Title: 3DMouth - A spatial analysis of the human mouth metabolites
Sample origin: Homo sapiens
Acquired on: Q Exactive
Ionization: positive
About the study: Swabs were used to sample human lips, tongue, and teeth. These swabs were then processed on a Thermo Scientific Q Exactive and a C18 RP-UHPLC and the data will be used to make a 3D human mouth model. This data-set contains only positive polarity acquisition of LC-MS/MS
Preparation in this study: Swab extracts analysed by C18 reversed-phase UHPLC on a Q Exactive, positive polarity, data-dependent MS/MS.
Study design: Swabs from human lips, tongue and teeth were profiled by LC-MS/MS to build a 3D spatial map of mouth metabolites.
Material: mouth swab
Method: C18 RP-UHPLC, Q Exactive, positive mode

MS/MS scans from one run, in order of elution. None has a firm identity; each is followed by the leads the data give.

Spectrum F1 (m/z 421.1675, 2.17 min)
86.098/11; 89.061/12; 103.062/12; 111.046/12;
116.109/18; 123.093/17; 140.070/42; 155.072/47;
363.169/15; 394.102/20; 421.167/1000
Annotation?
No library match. No confident formula. By mass alone: 123.093 C7H11N2+, 89.061 C4H9O2+, 86.098 C5H12N+.

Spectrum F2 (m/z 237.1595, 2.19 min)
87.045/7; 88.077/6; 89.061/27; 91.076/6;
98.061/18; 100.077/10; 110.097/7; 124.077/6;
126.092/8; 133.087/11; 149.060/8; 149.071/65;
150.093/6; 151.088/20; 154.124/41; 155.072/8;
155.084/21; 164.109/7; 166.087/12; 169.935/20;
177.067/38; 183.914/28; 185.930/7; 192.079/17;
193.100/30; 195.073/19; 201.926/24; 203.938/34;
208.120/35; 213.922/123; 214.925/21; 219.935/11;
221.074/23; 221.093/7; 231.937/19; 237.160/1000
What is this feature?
Ion formula probably C13H21N2O2+.

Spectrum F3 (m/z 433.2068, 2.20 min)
83.050/74 C5H7O+; 89.060/125 C4H9O2+; 111.044/141 C6H7O2+; 127.075/49 C7H11O2+;
129.055/40 C6H9O3+; 133.086/83; 155.070/1000; 156.074/99;
173.081/212 C8H13O4+; 217.107/147 C10H17O5+; 389.180/83 C18H29O9+ loss of C2H4O; 433.207/303 C20H33O10+ precursor
Which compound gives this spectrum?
[M+H]+ of C20H32O10; best candidate, uncertain: 1,4,7,14,17,20-hexaoxacyclohexacosane-8,13,21,26-tetrone, O=C1CCCCC(=O)OCCOCCOC(=O)CCCCC(=O)OCCOCCO1. Likely class: Carboxylic acids and derivatives. Estimated probability 0.66.
Candidates for C20H32O10 [M+H]+, with the chance of each: 1,4,7,14,17,20-hexaoxacyclohexacosane-8,13,21,26-tetrone, O=C1CCCCC(=O)OCCOCCOC(=O)CCCCC(=O)OCCOCCO1 0.66 | other 0.34

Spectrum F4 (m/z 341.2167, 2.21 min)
87.045/97 C4H7O2+; 89.060/883 C4H9O2+; 103.039/62 C4H7O3+; 103.076/1000 C5H11O2+;
104.080/58; 117.055/67 C5H9O3+; 133.086/398; 143.095/50;
147.102/243 C7H15O3+; 149.071/427; 150.074/49; 167.118/44;
175.089/210; 177.112/73 C8H17O4+; 193.097/404; 194.100/51;
202.107/67; 243.146/55
Annotation?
Likely formula C15H32O8 ([M+H]+, ion C15H33O8+). Likely class: Organooxygen compounds. Estimated probability 0.97.
Candidates for C15H32O8 [M+H]+, with the chance of each: COCCOCCOCCOCCOCCOCCOCCO 0.27 | other 0.73

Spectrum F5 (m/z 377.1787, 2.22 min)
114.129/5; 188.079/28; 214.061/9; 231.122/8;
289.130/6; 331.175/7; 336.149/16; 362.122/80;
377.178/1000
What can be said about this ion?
Composition C15H30NaO9+; not identified further. This ion alone may not settle the call.

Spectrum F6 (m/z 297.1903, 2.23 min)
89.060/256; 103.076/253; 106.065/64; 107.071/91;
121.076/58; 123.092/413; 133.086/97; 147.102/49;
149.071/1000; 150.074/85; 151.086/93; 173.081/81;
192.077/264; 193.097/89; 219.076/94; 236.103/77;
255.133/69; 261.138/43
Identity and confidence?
Ion formula probably C13H29O7+. A better scan would help confirm this. Some main peaks are unassigned, so the spectrum may be mixed.

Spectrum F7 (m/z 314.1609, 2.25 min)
89.060/105; 103.076/199 C5H11O2+; 108.069/44; 122.060/115 C7H8NO+;
123.092/1000 C7H11N2+; 124.095/82; 125.109/41 C7H13N2+; 133.088/78;
139.087/139 C7H11N2O+; 147.102/51; 149.071/225 C8H9N2O+; 166.097/79 C8H12N3O+;
297.191/70
Identity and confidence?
Ion formula probably C16H20N5O2+. Estimated probability 0.75.

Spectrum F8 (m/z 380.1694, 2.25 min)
188.082/29; 189.087/7; 189.102/23; 214.059/82 C9H9N3NaO2+;
215.065/18; 215.084/7; 336.148/8; 362.122/41;
363.091/7; 363.142/32 C18H20N4NaO3+ loss of NH3; 380.170/1000 C18H23N5NaO3+ precursor
Which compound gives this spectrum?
Ion formula probably C18H23N5NaO3+. This ion alone may not settle the call. Estimated probability 0.76.

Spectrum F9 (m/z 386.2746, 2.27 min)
87.045/119 C4H7O2+; 89.060/910 C4H9O2+; 103.039/308 C4H7O3+; 103.076/1000 C5H11O2+;
104.080/47; 117.056/69 C5H9O3+; 131.072/53 C6H11O3+; 133.086/866;
134.091/44; 147.067/53 C6H11O4+; 147.101/537 C7H15O3+; 175.061/83 C7H11O5+;
177.112/247 C8H17O4+; 191.092/57 C8H15O5+; 193.100/114; 219.090/41;
239.149/96 C10H23O6+; 283.179/45; 341.180/45; 341.217/593 C15H33O8+ loss of C2H7N;
342.221/91; 386.275/331 C17H40NO8+ precursor
Annotation?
Ion formula probably C17H40NO8+. Estimated probability 0.59.

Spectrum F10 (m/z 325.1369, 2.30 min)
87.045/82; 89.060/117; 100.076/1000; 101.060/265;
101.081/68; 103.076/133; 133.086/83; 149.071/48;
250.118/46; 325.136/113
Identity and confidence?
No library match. No confident formula. By mass alone: 89.060 C4H9O2+, 87.045 C4H7O2+.

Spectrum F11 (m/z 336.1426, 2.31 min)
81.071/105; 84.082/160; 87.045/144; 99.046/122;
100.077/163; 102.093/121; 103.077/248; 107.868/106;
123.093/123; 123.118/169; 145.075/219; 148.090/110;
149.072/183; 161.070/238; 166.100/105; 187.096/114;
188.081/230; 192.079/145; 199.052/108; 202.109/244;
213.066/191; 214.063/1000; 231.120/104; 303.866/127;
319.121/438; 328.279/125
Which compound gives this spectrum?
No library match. No confident formula. By mass alone: 123.118 C9H15+, 123.093 C7H11N2+, 99.046 C5H7O2+, 87.045 C4H7O2+, 84.082 C5H10N+, 81.071 C6H9+.

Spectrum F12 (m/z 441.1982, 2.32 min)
87.045/32 C4H7O2+; 89.061/64; 102.092/45 C5H12NO+; 123.093/27 C7H11N2+;
140.069/63; 159.066/33; 201.014/25; 202.109/35 C10H12N5+;
216.125/37; 293.141/37; 309.961/26; 319.116/189;
364.811/27; 397.027/26; 441.201/1000 C23H26N6NaO2+ precursor
Which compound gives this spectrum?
Likely formula C23H26N6O2 ([M+Na]+, ion C23H26N6NaO2+). This ion alone may not settle the call. Estimated probability 0.74.

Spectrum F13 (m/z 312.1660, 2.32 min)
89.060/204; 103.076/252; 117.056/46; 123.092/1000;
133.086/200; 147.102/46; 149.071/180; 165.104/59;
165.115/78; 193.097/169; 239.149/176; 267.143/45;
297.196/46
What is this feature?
Ion formula probably C12H26NO8+. This ion alone may not settle the call. Some main peaks are unassigned, so the spectrum may be mixed.

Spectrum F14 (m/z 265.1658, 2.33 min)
75.100/256; 83.087/76 C6H11+; 88.077/79 C4H10NO+; 89.060/109;
100.076/735 C5H10NO+; 101.080/39; 102.056/84 C4H8NO2+; 103.076/242 C5H11O2+;
118.124/30 C6H16NO+; 123.093/33 C7H11N2+; 133.088/69; 149.071/145 C8H9N2O+;
167.081/195 C8H11N2O2+ loss of C5H10N2; 175.052/31; 184.136/79 C10H18NO2+ loss of C3H3N3; 192.080/79;
237.911/32; 248.139/324 C13H18N3O2+ loss of NH3; 250.100/37; 265.166/1000 C13H21N4O2+ precursor
What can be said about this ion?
Likely formula C13H20N4O2 ([M+H]+, ion C13H21N4O2+). Estimated probability 0.85.

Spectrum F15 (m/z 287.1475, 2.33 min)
81.071/59 C6H9+; 84.082/33 C5H10N+; 90.978/75 C3NaO2+; 99.045/21 C5H7O2+;
114.093/44 C6H12NO+; 123.119/127 C9H15+; 140.072/67 C7H10NO2+; 143.096/79;
145.051/66 C7H5N4+; 149.073/26 C8H9N2O+; 155.072/34; 158.118/160 C8H16NO2+;
202.107/208; 214.059/510 C9H9N3NaO2+ loss of C4H11N; 215.065/67; 226.896/28;
236.880/22; 237.912/65; 243.149/35; 259.159/24;
261.139/80; 263.908/23; 287.147/1000 C13H20N4NaO2+ precursor
Which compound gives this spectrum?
Ion formula probably C13H20N4NaO2+. This ion alone may not settle the call. Estimated probability 0.73.

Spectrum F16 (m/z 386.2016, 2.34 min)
87.045/491 C4H7O2+; 88.077/107; 89.060/992 C4H9O2+; 101.061/49 C5H9O2+;
103.039/1000 C4H7O3+; 103.076/756 C5H11O2+; 107.072/125 C4H11O3+; 117.055/500 C5H9O3+;
121.087/87 C5H13O3+; 123.093/137; 131.034/144 C5H7O4+; 131.070/175 C6H11O3+;
133.086/811; 147.065/154 C6H11O4+; 147.102/217 C7H15O3+; 149.073/93;
161.083/172 C7H13O4+; 163.098/41 C7H15O4+; 175.061/178 C7H11O5+; 175.097/143 C8H15O4+;
177.112/160 C8H17O4+; 191.094/95; 193.100/108; 205.108/41 C9H17O5+;
207.126/87; 219.088/117; 235.120/80 C10H19O6+; 298.140/44;
341.185/116 C14H29O9+ loss of CH3NO; 341.222/162; 369.181/74 C15H29O10+ loss of NH3
What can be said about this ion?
Ion formula probably C15H32NO10+. Estimated probability 0.67.
